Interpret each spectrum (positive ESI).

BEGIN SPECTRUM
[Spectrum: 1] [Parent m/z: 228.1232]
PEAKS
<mz>105.0328</mz><i>17</i> [C7H5O+ benzoyl]
<mz>149.0593</mz><i>100</i> [C9H9O2+]
<mz>150.0634</mz><i>7</i>
<mz>211.0965</mz><i>44</i> [C11H15O4+]
<mz>212.1007</mz><i>4</i>
END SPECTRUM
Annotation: Likely 2-(2-Hydroxyethoxy)ethyl benzoate, O=C(OCCOCCO)c1ccccc1 (C11H14O4, [M+NH4]+). Class: Benzene and substituted derivatives. tR 3.4 min.
Ranked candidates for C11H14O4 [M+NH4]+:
2-(2-Hydroxyethoxy)ethyl benzoate, O=C(OCCOCCO)c1ccccc1, p=81%
something else, p=19%

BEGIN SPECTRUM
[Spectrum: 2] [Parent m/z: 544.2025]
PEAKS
<mz>165.0911</mz><i>2</i>
<mz>181.0494</mz><i>100</i> [C9H9O4+]
<mz>182.0532</mz><i>9</i>
<mz>185.0806</mz><i>17</i> [C9H13O4+]
<mz>199.0592</mz><i>12</i> [C9H11O5+]
<mz>325.0923</mz><i>6</i> [C15H17O8+]
<mz>333.1670</mz><i>2</i>
<mz>337.1054</mz><i>4</i>
<mz>343.1016</mz><i>21</i> [C15H19O9+]
<mz>344.1062</mz><i>4</i>
END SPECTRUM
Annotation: Tentatively COc1cc(C(=O)OCC2OC(Oc3cc(OC)c(OC)c(OC)c3)C(O)C(O)C2O)cc(OC)c1O or a related isomer (C24H30O13, [M+NH4]+). Class: Tannins. tR 3.4 min.
Ranked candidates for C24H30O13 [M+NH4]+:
COc1cc(C(=O)OCC2OC(Oc3cc(OC)c(OC)c(OC)c3)C(O)C(O)C2O)cc(OC)c1O, p=38%
something else, p=62%

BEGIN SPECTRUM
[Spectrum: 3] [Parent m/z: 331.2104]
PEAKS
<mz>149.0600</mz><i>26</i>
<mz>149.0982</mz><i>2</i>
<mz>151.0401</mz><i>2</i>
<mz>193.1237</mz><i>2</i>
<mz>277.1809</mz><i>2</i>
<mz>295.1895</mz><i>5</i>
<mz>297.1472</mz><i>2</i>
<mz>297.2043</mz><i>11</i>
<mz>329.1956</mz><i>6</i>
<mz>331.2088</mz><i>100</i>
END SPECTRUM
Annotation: Precursor loses 2 H2O to 295.1895. tR 3.4 min.

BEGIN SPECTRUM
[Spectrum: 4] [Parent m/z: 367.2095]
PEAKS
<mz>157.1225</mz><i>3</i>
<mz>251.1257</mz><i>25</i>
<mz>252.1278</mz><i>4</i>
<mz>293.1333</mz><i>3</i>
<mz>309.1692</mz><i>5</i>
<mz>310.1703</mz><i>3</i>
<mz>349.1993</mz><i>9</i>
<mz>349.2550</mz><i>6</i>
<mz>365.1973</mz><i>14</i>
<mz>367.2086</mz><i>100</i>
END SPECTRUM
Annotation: Best ion formula, uncertain: C18H32NaO6+. This scan alone may not settle the call. tR 3.5 min.

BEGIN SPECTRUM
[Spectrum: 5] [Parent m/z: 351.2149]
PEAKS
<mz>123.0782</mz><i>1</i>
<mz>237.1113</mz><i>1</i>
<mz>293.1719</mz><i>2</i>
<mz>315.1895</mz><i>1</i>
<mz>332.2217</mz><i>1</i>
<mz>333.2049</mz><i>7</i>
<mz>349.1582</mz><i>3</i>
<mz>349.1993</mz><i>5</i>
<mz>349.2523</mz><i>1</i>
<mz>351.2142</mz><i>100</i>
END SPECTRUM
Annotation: Best ion formula, uncertain: C20H31O5+. This scan alone may not settle the call. tR 3.5 min.

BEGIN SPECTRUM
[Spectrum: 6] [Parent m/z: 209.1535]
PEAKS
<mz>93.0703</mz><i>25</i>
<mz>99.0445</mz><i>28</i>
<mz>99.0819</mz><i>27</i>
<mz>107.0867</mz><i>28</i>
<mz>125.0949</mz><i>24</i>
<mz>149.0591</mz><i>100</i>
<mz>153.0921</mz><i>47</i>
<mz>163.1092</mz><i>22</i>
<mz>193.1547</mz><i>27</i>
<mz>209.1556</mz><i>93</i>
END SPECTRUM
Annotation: Precursor loses C4H8 to 153.0921. By mass alone: 153.0921 C9H13O2+, 107.0867 C8H11+, 93.0703 C7H9+. tR 3.5 min.

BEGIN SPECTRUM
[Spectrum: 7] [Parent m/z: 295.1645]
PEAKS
<mz>99.0459</mz><i>5</i>
<mz>107.0872</mz><i>4</i>
<mz>119.0873</mz><i>5</i>
<mz>121.0393</mz><i>13</i> [C6H5N2O+]
<mz>167.1423</mz><i>5</i> [C11H19O+]
<mz>275.2006</mz><i>4</i>
<mz>277.1541</mz><i>66</i> [C15H21N2O3+]
<mz>278.1572</mz><i>8</i>
<mz>279.1586</mz><i>5</i>
<mz>295.1654</mz><i>100</i> [C15H23N2O4+ precursor]
END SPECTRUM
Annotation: Best ion formula, uncertain: C15H23N2O4+. tR 3.5 min.

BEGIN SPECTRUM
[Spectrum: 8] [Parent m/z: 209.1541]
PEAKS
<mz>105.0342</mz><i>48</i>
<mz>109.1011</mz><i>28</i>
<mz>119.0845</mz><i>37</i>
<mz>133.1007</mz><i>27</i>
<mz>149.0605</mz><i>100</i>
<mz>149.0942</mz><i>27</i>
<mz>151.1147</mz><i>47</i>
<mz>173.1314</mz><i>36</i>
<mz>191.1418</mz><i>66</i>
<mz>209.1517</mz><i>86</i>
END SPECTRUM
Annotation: Composition C13H21O2+; not identified further. tR 3.5 min.

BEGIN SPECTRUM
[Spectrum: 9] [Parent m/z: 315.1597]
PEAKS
<mz>107.0497</mz><i>40</i> [C7H7O+]
<mz>149.0597</mz><i>73</i> [C9H9O2+]
<mz>211.0752</mz><i>58</i> [C14H11O2+]
<mz>212.0796</mz><i>17</i>
<mz>225.0912</mz><i>16</i> [C15H13O2+]
<mz>279.1382</mz><i>100</i> [C19H19O2+]
<mz>280.1423</mz><i>22</i>
<mz>281.1689</mz><i>14</i>
<mz>297.1511</mz><i>33</i>
<mz>313.2000</mz><i>22</i>
END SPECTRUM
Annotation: Ion C19H23O4+, likely [M+H]+ of C19H22O4; structure open. tR 3.6 min.

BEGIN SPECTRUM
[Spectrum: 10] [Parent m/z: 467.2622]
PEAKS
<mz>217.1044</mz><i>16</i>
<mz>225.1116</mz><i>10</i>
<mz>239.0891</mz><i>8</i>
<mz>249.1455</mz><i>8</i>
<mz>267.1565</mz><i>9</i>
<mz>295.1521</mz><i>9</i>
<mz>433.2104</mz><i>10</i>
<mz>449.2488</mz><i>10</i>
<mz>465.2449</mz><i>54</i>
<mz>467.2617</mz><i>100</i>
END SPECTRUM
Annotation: No annotation. tR 3.6 min.

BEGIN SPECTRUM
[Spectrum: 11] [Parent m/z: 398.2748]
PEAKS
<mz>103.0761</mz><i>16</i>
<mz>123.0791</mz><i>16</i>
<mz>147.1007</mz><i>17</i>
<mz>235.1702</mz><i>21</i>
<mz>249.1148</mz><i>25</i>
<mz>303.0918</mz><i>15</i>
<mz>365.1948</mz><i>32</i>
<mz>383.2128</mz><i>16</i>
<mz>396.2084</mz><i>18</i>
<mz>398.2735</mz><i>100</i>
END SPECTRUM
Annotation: Best ion formula, uncertain: C18H40NO8+. This scan alone may not settle the call. tR 3.6 min.

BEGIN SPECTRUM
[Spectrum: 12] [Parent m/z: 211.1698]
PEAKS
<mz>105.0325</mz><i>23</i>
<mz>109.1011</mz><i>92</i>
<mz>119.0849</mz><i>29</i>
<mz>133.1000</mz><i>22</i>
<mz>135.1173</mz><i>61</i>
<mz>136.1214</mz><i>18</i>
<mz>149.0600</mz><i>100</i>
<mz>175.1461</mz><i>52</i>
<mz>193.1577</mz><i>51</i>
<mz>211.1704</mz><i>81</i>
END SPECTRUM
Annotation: Ion C13H23O2+, likely [M+H]+ of C13H22O2; structure open. tR 3.7 min.

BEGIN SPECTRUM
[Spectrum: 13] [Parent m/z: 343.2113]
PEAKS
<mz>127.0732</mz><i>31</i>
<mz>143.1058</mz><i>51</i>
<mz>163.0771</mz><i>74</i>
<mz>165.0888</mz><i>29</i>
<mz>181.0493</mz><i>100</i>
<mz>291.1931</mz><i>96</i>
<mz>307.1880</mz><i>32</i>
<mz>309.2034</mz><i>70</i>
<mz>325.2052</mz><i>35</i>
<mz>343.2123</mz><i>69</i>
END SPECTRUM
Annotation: Best ion formula, uncertain: C18H31O6+. This scan alone may not settle the call. tR 3.7 min.

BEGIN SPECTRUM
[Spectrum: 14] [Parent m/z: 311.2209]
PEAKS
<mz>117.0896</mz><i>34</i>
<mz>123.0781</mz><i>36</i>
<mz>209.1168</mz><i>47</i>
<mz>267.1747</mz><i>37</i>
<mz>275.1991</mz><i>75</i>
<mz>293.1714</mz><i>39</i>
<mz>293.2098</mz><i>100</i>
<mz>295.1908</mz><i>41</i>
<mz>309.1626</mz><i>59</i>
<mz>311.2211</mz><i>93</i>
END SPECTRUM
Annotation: Ion C18H31O4+, likely [M+H]+ of C18H30O4; structure open. tR 3.7 min.

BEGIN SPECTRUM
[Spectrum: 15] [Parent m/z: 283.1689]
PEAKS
<mz>107.0485</mz><i>100</i> [C7H7O+]
<mz>108.0523</mz><i>11</i>
<mz>133.0650</mz><i>7</i> [C9H9O+]
<mz>147.0809</mz><i>8</i> [C10H11O+]
<mz>189.1277</mz><i>27</i> [C13H17O+]
<mz>198.0594</mz><i>5</i>
<mz>211.0722</mz><i>7</i>
<mz>212.0779</mz><i>7</i>
<mz>281.1566</mz><i>10</i>
<mz>283.1683</mz><i>68</i> [C19H23O2+ precursor]
END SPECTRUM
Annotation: Ion C19H23O2+, likely [M+H]+ of C19H22O2; structure open. This scan alone may not settle the call. tR 3.8 min.

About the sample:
Organism listed for the study: Homo sapiens
Instrument: maXis
Preparation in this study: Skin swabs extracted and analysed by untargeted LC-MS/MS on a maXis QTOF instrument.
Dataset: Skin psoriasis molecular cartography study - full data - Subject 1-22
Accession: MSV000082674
